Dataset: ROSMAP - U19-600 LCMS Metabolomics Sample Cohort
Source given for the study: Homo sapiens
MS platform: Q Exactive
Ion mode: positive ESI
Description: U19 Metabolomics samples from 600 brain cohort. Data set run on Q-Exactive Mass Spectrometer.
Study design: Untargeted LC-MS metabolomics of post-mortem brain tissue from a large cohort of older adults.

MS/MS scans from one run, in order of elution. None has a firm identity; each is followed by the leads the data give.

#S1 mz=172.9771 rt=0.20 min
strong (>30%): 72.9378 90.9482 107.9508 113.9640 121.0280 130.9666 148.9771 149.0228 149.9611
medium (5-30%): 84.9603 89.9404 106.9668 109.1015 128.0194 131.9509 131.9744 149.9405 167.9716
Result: Reads as iron adduct ion (FeC4H7NO3+).

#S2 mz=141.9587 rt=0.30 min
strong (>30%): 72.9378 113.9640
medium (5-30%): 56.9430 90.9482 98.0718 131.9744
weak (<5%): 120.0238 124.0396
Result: Reads as inorganic or metal-containing ion.

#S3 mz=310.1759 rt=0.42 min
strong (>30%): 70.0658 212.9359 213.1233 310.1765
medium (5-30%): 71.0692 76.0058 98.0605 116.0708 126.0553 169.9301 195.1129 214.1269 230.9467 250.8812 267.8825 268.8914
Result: Likely Pro-Pro-Pro, O=C(O)C1CCCN1C(=O)C1CCCN1C(=O)C1CCCN1 or a close isomer (C15H23N3O4, [M+H]+).
Candidates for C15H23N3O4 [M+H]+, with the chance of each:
- Pro-Pro-Pro, O=C(O)C1CCCN1C(=O)C1CCCN1C(=O)C1CCCN1, p=0.75
- other, p=0.25
Peak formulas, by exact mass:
- 310.1765 C15H24N3O4+ (precursor)
- 213.1233 C10H17N2O3+
- 195.1129 C10H15N2O2+
- 126.0553 C6H8NO2+
- 116.0708 C5H10NO2+
- 98.0605 C5H8NO+
- 70.0658 C4H8N+
